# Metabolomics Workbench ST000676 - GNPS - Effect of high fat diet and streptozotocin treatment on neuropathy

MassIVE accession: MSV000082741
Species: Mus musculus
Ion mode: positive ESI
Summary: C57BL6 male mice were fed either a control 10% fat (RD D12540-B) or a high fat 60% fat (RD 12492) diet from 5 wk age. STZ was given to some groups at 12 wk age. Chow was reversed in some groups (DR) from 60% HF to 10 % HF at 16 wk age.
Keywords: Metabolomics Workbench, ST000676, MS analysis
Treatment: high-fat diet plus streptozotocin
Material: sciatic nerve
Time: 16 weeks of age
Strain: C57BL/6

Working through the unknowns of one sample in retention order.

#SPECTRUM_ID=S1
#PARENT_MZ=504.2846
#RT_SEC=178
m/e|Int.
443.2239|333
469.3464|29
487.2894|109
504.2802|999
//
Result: Ion formula C23H48KNO6P+; adduct and structure open. Another ion of the same compound would help confirm this.

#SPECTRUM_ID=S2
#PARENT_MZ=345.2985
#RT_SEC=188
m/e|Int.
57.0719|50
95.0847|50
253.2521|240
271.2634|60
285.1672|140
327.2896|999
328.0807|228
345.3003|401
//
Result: Tentatively the lipid MG 17:0 (C20H40O4, [M+H]+).
Assigned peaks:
95.0847 C7H11+
253.2521 C17H33O+ loss of C3H8O3
271.2634 C17H35O2+ loss of C3H6O2
327.2896 C20H39O3+ loss of H2O
345.3003 C20H41O4+ precursor

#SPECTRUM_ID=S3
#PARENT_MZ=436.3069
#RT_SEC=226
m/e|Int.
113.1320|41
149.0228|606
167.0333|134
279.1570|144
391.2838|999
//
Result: Losses from the precursor: CH3NO to 391.2838. Ranked ion formulas (unconfirmed): C25H42NO5+ 0.81. Assuming C25H42NO5+: fragment formulas: 391.2838 C24H39O4+, 279.1570 C16H23O4+, 167.0333 C8H7O4+, 149.0228 C8H5O3+, 113.1320 C8H17+.

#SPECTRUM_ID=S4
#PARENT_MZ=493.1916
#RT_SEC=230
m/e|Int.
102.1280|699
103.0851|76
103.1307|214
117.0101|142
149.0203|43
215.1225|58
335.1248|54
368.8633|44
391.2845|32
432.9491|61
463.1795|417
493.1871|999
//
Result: Losses from the precursor: CH2O to 463.1795. By mass alone: 102.1280 C6H16N+.

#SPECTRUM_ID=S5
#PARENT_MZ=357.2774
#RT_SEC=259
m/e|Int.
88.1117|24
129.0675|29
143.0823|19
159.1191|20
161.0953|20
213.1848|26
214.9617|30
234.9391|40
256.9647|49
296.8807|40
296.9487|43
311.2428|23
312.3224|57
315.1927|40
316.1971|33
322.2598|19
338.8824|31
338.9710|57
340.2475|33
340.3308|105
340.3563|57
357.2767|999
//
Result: Tentative composition C24H37O2+. Another ion of the same compound would help confirm this.

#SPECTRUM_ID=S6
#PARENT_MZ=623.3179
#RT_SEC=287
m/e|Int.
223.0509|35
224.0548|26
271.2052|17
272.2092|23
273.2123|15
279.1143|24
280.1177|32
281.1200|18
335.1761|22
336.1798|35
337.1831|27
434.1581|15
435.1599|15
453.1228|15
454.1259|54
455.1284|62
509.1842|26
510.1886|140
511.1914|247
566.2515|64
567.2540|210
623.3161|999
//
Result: Tentative composition C33H51O7P2+. The selected precursor is its M+2 isotope peak.

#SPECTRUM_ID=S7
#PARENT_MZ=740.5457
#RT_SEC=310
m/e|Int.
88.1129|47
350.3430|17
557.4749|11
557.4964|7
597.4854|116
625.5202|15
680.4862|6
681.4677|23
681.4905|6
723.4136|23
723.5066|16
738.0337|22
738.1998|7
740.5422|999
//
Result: Losses from the precursor: C3H9N to 681.4677. By mass alone: 88.1129 C5H14N+. Ranked ion formulas (unconfirmed): C45H74NO7+ 0.18.

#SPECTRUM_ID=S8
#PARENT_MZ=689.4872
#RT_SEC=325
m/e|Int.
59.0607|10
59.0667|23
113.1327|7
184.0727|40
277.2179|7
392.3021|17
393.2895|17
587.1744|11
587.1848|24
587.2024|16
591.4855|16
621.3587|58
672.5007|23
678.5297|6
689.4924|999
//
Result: By mass alone: 113.1327 C8H17+, 59.0607 C2H7N2+.

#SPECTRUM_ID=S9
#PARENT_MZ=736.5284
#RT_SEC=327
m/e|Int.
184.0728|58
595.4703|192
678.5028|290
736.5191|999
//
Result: Ranked ion formulas (unconfirmed): C49H70NO4+ 0.13.

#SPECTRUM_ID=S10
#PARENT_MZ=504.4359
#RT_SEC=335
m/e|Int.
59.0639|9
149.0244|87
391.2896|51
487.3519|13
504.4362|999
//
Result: Tentative composition C30H59NNaO3+. Another ion of the same compound would help confirm this.

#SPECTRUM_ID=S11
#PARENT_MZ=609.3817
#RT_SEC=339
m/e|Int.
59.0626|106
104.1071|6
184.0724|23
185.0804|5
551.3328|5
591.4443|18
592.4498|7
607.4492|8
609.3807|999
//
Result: Tentative composition C36H54N2O4P+. Another ion of the same compound would help confirm this.

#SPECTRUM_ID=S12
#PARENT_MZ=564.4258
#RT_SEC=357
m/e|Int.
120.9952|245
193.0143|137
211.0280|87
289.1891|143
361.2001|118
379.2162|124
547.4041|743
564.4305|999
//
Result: [M+NH4]+ of C30H58O6S; a weak lead is Propanoic acid, 3,3'-sulfonylbis-, didodecyl ester, CCCCCCCCCCCCOC(=O)CCS(=O)(=O)CCC(=O)OCCCCCCCCCCCC or something close to it.
Structure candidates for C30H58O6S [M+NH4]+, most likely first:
Propanoic acid, 3,3'-sulfonylbis-, didodecyl ester, CCCCCCCCCCCCOC(=O)CCS(=O)(=O)CCC(=O)OCCCCCCCCCCCC (61%)
not listed (39%)
Assigned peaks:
120.9952 C3H5O3S+
211.0280 C6H11O6S+
379.2162 C18H35O6S+
547.4041 C30H59O6S+ loss of NH3
564.4305 C30H62NO6S+ precursor

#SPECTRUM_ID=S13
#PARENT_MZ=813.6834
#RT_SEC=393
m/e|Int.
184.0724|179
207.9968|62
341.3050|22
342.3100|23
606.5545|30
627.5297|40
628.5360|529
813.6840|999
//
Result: Tentative composition C47H94N2O6P+.

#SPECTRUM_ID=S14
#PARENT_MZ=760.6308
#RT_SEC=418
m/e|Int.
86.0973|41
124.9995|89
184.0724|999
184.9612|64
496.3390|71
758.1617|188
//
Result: Ion C42H87N3O6P+, likely [M+NH4]+ of C42H83N2O6P; structure open.
Assigned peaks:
86.0973 C5H12N+
124.9995 C2H6O4P+

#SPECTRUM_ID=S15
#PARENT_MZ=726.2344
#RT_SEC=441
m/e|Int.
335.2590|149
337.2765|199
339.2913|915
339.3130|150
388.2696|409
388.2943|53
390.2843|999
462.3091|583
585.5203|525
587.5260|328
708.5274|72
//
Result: Ranked ion formulas (unconfirmed): C34H41NNaO15+ 0.10.
